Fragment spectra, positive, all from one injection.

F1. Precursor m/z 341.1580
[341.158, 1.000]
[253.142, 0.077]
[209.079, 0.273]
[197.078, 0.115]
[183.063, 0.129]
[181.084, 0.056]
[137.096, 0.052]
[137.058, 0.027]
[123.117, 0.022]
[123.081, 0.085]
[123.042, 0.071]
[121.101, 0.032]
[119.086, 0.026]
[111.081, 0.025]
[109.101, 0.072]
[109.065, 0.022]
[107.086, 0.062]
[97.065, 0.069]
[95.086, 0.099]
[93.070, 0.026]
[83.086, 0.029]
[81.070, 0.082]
Ion formula probably C15H26NaO7+. Confidence 0.60. Elutes at 13.2 min.
Fragment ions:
- m/z 341.158 C15H26NaO7+ (precursor)
- m/z 253.142 C12H22NaO4+
- m/z 209.079 C9H14NaO4+
- m/z 197.078 C8H14NaO4+
- m/z 183.063 C7H12NaO4+
- m/z 181.084 C8H14NaO3+
- m/z 137.096 C9H13O+
- m/z 137.058 C6H10NaO2+
- m/z 123.117 C9H15+
- m/z 123.081 C8H11O+
- m/z 123.042 C5H8NaO2+
- m/z 121.101 C9H13+
- m/z 119.086 C9H11+
- m/z 111.081 C7H11O+
- m/z 109.101 C8H13+
- m/z 109.065 C7H9O+
- m/z 107.086 C8H11+
- m/z 97.065 C6H9O+
- m/z 95.086 C7H11+
- m/z 93.070 C7H9+
- m/z 83.086 C6H11+
- m/z 81.070 C6H9+

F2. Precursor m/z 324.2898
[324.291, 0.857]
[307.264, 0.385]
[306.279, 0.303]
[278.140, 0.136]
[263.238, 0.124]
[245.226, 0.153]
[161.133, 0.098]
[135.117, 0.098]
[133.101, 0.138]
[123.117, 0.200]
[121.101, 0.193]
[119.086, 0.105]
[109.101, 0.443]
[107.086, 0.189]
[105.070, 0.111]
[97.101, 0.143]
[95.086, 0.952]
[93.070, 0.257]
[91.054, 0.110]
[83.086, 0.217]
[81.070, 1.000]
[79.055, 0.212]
Likely formula C20H37NO2 ([M+H]+, ion C20H38NO2+). Confidence 0.96. Elutes at 13.2 min.
Fragment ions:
- m/z 324.291 C20H38NO2+ (precursor)
- m/z 307.264 C20H35O2+
- m/z 306.279 C20H36NO+
- m/z 263.238 C18H31O+
- m/z 245.226 C18H29+
- m/z 161.133 C12H17+
- m/z 135.117 C10H15+
- m/z 133.101 C10H13+
- m/z 123.117 C9H15+
- m/z 121.101 C9H13+
- m/z 119.086 C9H11+
- m/z 109.101 C8H13+
- m/z 107.086 C8H11+
- m/z 105.070 C8H9+
- m/z 97.101 C7H13+
- m/z 95.086 C7H11+
- m/z 93.070 C7H9+
- m/z 91.054 C7H7+
- m/z 83.086 C6H11+
- m/z 81.070 C6H9+
- m/z 79.055 C6H7+

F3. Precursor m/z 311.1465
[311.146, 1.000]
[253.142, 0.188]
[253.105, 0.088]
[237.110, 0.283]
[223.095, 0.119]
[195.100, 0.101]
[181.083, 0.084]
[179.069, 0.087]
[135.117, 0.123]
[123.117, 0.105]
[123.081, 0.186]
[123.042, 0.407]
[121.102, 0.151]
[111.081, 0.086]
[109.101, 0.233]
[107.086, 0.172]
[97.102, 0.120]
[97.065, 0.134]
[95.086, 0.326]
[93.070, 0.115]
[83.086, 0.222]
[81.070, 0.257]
Ion formula probably C14H24NaO6+. A better scan would help confirm this. Confidence 0.70. Elutes at 13.2 min.
Fragment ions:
- m/z 311.146 C14H24NaO6+ (precursor)
- m/z 253.142 C12H22NaO4+
- m/z 253.105 C11H18NaO5+
- m/z 237.110 C11H18NaO4+
- m/z 223.095 C10H16NaO4+
- m/z 195.100 C9H16NaO3+
- m/z 181.083 C8H14NaO3+
- m/z 179.069 C8H12NaO3+
- m/z 135.117 C10H15+
- m/z 123.117 C9H15+
- m/z 123.081 C8H11O+
- m/z 123.042 C5H8NaO2+
- m/z 121.102 C9H13+
- m/z 111.081 C7H11O+
- m/z 109.101 C8H13+
- m/z 107.086 C8H11+
- m/z 97.102 C7H13+
- m/z 97.065 C6H9O+
- m/z 95.086 C7H11+
- m/z 93.070 C7H9+
- m/z 83.086 C6H11+
- m/z 81.070 C6H9+

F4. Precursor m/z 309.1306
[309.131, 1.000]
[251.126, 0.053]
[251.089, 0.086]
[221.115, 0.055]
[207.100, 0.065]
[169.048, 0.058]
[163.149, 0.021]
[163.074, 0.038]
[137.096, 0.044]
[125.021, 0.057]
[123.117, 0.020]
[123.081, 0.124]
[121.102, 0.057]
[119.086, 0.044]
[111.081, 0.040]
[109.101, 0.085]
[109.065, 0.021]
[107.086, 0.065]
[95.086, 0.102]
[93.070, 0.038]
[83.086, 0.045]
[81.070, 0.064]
Ion formula probably C11H21N2O8+. The call may need more than this one scan. Confidence 0.64. Elutes at 13.3 min.
Candidates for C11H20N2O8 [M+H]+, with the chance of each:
- NC(=O)CCC(NCC(=O)C(O)C(O)C(O)CO)C(=O)O (0.26)
- none of these (0.74)
Fragment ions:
- m/z 309.131 C11H21N2O8+ (precursor)
- m/z 251.089 C8H15N2O7+
- m/z 137.096 C9H13O+
- m/z 123.117 C9H15+
- m/z 123.081 C8H11O+
- m/z 121.102 C9H13+
- m/z 119.086 C9H11+
- m/z 111.081 C7H11O+
- m/z 109.101 C8H13+
- m/z 109.065 C7H9O+
- m/z 107.086 C8H11+
- m/z 95.086 C7H11+
- m/z 93.070 C7H9+
- m/z 83.086 C6H11+
- m/z 81.070 C6H9+

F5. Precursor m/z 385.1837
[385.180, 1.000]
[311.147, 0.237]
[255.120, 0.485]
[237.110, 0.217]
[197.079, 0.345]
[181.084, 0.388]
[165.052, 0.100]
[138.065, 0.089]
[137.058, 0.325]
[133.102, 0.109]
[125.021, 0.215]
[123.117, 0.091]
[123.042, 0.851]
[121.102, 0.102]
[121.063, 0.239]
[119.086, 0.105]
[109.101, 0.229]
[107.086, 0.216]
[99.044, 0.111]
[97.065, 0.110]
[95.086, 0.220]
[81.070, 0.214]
Small ions: 133.102 C10H13+, 123.117 C9H15+, 121.102 C9H13+, 119.086 C9H11+, 109.101 C8H13+, 107.086 C8H11+, 99.044 C5H7O2+, 97.065 C6H9O+, 95.086 C7H11+, 81.070 C6H9+. Ranked ion formulas (unconfirmed): C17H30NaO8+ (score 0.22, explains 100%). Elutes at 13.4 min.

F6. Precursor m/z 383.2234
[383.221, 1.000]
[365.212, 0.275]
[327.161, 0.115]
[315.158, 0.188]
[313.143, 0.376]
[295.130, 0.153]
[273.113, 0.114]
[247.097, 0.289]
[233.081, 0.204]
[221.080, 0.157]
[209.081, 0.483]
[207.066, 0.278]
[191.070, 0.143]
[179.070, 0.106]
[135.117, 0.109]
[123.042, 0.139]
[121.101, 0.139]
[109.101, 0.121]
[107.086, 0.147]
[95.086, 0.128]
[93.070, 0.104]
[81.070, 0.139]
Precursor loses H2O to 365.212, C4H8 to 327.161. Ranked ion formulas (unconfirmed): C24H31O4+ (score 0.84, explains 86%). If C24H31O4+: assigned ions: 365.212 C24H29O3+, 327.161 C20H23O4+, 313.143 C19H21O4+, 273.113 C16H17O4+, 247.097 C14H15O4+, 233.081 C13H13O4+, 221.080 C12H13O4+, 209.081 C11H13O4+, 207.066 C11H11O4+, 191.070 C11H11O3+, 179.070 C10H11O3+, 135.117 C10H15+, 121.101 C9H13+, 109.101 C8H13+, 107.086 C8H11+, 95.086 C7H11+, 93.070 C7H9+, 81.070 C6H9+. Elutes at 13.4 min.

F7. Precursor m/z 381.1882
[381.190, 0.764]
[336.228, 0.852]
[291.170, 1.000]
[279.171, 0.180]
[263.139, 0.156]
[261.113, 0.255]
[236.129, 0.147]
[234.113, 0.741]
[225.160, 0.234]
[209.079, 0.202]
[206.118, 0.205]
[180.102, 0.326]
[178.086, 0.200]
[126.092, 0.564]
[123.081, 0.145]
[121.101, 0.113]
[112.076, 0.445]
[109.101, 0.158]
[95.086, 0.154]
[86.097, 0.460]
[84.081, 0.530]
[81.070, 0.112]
Small ions: 126.092 C7H12NO+, 121.101 C9H13+, 109.101 C8H13+, 95.086 C7H11+, 86.097 C5H12N+, 84.081 C5H10N+, 81.070 C6H9+. Commonly read as 86.097 (leucine or isoleucine immonium), 84.081 (lysine or pipecolate immonium), though other structures fit. Elutes at 13.4 min.

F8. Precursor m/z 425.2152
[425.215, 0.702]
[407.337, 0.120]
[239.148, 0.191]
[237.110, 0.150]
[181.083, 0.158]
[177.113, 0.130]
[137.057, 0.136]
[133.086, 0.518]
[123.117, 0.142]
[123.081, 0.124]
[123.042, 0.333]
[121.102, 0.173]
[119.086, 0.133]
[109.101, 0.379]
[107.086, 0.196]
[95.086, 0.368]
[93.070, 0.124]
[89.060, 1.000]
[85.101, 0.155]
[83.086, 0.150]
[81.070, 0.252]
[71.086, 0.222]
Ion formula probably C20H34NaO8+. Confidence 0.69. Elutes at 13.4 min.
Fragment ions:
- m/z 425.215 C20H34NaO8+ (precursor)
- m/z 239.148 C10H23O6+
- m/z 237.110 C11H18NaO4+
- m/z 181.083 C8H14NaO3+
- m/z 177.113 C8H17O4+
- m/z 137.057 C6H10NaO2+
- m/z 133.086 C6H13O3+
- m/z 123.117 C9H15+
- m/z 123.081 C8H11O+
- m/z 123.042 C5H8NaO2+
- m/z 121.102 C9H13+
- m/z 119.086 C9H11+
- m/z 109.101 C8H13+
- m/z 107.086 C8H11+
- m/z 95.086 C7H11+
- m/z 93.070 C7H9+
- m/z 89.060 C4H9O2+
- m/z 85.101 C6H13+
- m/z 83.086 C6H11+
- m/z 81.070 C6H9+
- m/z 71.086 C5H11+

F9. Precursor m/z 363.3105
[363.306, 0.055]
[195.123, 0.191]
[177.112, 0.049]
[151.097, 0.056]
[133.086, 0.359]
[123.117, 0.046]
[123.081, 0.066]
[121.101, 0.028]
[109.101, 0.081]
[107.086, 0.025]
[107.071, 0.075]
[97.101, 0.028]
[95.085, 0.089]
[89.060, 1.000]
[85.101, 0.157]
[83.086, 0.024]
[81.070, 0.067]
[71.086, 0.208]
Tentatively 3,6,9,12-Tetraoxatetracosan-1-ol, CCCCCCCCCCCCOCCOCCOCCOCCO or a related isomer (C20H42O5, [M+H]+). Class: Organooxygen compounds. Confidence 0.57. Elutes at 13.4 min.
Candidates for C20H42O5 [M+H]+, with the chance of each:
- 3,6,9,12-Tetraoxatetracosan-1-ol, CCCCCCCCCCCCOCCOCCOCCOCCO (0.30)
- 2-[2-[2-[2-(3-methylundecoxy)ethoxy]ethoxy]ethoxy]ethanol, CCCCCCCCC(C)CCOCCOCCOCCOCCO (0.03)
- none of these (0.67)
Fragment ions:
- m/z 195.123 C8H19O5+
- m/z 151.097 C6H15O4+
- m/z 123.117 C9H15+
- m/z 123.081 C8H11O+
- m/z 109.101 C8H13+
- m/z 107.071 C4H11O3+
- m/z 95.085 C7H11+
- m/z 85.101 C6H13+
- m/z 81.070 C6H9+
- m/z 71.086 C5H11+

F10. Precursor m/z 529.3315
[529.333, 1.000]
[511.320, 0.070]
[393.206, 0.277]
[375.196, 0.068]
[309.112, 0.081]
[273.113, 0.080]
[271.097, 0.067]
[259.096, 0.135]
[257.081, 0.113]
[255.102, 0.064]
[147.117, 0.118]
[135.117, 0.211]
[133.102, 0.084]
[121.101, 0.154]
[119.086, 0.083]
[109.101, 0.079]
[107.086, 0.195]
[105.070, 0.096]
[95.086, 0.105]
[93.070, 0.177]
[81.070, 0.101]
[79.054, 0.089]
Precursor loses H2O to 511.320. Ranked ion formulas (unconfirmed): C35H45O4+ (score 0.86, explains 100%). If C35H45O4+: fragment formulas: 511.320 C35H43O3+, 393.206 C25H29O4+, 375.196 C25H27O3+, 309.112 C19H17O4+, 273.113 C16H17O4+, 271.097 C16H15O4+, 259.096 C15H15O4+, 257.081 C15H13O4+, 255.102 C16H15O3+, 147.117 C11H15+, 135.117 C10H15+, 133.102 C10H13+, 121.101 C9H13+, 119.086 C9H11+, 109.101 C8H13+, 107.086 C8H11+, 105.070 C8H9+, 95.086 C7H11+, 93.070 C7H9+, 81.070 C6H9+, 79.054 C6H7+. Elutes at 13.5 min.

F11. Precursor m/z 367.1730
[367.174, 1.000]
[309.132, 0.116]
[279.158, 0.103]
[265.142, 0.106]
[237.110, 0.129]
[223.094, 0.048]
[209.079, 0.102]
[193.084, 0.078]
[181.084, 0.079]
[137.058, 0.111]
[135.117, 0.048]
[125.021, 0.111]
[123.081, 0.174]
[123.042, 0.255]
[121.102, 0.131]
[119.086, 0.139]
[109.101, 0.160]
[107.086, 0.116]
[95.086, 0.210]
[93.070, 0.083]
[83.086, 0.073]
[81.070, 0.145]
Likely formula C17H28O7 ([M+Na]+, ion C17H28NaO7+). Confidence 0.75. Elutes at 13.5 min.
Fragment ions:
- m/z 367.174 C17H28NaO7+ (precursor)
- m/z 309.132 C14H22NaO6+
- m/z 279.158 C14H24NaO4+
- m/z 265.142 C13H22NaO4+
- m/z 237.110 C11H18NaO4+
- m/z 223.094 C10H16NaO4+
- m/z 209.079 C9H14NaO4+
- m/z 193.084 C9H14NaO3+
- m/z 181.084 C8H14NaO3+
- m/z 137.058 C6H10NaO2+
- m/z 135.117 C10H15+
- m/z 125.021 C4H6NaO3+
- m/z 123.081 C8H11O+
- m/z 123.042 C5H8NaO2+
- m/z 121.102 C9H13+
- m/z 119.086 C9H11+
- m/z 109.101 C8H13+
- m/z 107.086 C8H11+
- m/z 95.086 C7H11+
- m/z 93.070 C7H9+
- m/z 83.086 C6H11+
- m/z 81.070 C6H9+

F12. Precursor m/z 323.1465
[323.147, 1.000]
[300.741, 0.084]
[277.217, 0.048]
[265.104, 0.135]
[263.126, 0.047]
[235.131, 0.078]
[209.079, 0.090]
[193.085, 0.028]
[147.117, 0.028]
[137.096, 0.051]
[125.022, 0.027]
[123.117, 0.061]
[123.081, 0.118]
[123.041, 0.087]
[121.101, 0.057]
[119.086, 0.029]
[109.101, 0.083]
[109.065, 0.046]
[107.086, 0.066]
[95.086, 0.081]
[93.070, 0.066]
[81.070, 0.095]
Precursor loses C2H4O2 to 263.126. Small ions: 147.117 C11H15+, 123.117 C9H15+, 121.101 C9H13+, 119.086 C9H11+, 109.101 C8H13+, 107.086 C8H11+, 95.086 C7H11+, 93.070 C7H9+, 81.070 C6H9+. Elutes at 13.5 min.

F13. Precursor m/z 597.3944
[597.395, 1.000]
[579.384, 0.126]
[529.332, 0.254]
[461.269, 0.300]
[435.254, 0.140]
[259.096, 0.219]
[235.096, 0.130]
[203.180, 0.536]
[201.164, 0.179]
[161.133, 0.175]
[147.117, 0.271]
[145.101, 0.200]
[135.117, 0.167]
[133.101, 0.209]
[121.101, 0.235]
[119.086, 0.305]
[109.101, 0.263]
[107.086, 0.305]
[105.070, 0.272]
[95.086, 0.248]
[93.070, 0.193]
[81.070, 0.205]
Ion formula probably C40H53O4+. Confidence 0.78. Elutes at 13.5 min.
Fragment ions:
- m/z 597.395 C40H53O4+ (precursor)
- m/z 579.384 C40H51O3+
- m/z 529.332 C35H45O4+
- m/z 461.269 C30H37O4+
- m/z 435.254 C28H35O4+
- m/z 259.096 C15H15O4+
- m/z 235.096 C13H15O4+
- m/z 203.180 C15H23+
- m/z 201.164 C15H21+
- m/z 161.133 C12H17+
- m/z 147.117 C11H15+
- m/z 145.101 C11H13+
- m/z 135.117 C10H15+
- m/z 133.101 C10H13+
- m/z 121.101 C9H13+
- m/z 119.086 C9H11+
- m/z 109.101 C8H13+
- m/z 107.086 C8H11+
- m/z 105.070 C8H9+
- m/z 95.086 C7H11+
- m/z 93.070 C7H9+
- m/z 81.070 C6H9+

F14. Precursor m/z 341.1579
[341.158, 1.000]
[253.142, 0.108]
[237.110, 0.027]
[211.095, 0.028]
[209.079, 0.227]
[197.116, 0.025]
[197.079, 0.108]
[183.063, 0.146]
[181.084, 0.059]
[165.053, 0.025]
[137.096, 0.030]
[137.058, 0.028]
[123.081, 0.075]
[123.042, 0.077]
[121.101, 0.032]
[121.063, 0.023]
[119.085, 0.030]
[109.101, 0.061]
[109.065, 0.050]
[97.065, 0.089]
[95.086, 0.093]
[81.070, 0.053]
Ion formula probably C15H26NaO7+. Confidence 0.60. Elutes at 13.5 min.
Fragment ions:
- m/z 341.158 C15H26NaO7+ (precursor)
- m/z 253.142 C12H22NaO4+
- m/z 237.110 C11H18NaO4+
- m/z 211.095 C9H16NaO4+
- m/z 209.079 C9H14NaO4+
- m/z 197.116 C9H18NaO3+
- m/z 197.079 C8H14NaO4+
- m/z 183.063 C7H12NaO4+
- m/z 181.084 C8H14NaO3+
- m/z 165.053 C7H10NaO3+
- m/z 137.096 C9H13O+
- m/z 137.058 C6H10NaO2+
- m/z 123.081 C8H11O+
- m/z 123.042 C5H8NaO2+
- m/z 121.101 C9H13+
- m/z 121.063 C6H10NaO+
- m/z 119.085 C9H11+
- m/z 109.101 C8H13+
- m/z 109.065 C7H9O+
- m/z 97.065 C6H9O+
- m/z 95.086 C7H11+
- m/z 81.070 C6H9+

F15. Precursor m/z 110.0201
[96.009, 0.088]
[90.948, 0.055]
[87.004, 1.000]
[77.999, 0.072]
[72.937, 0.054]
Reads as magnesium adduct ion (MgC2H4N3O+). Confidence 0.92. Elutes at 13.5 min.

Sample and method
Organism listed for the study: Solanum lycopersicum
Mass spectrometer: Q Exactive
Preparation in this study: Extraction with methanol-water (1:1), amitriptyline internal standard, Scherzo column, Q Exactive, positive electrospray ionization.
Extract: methanol-water (1:1)
Method: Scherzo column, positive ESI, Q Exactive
Material: soil
Study: Tomato Endophyte Positive Mode
Keywords: Tomato, Endophyte
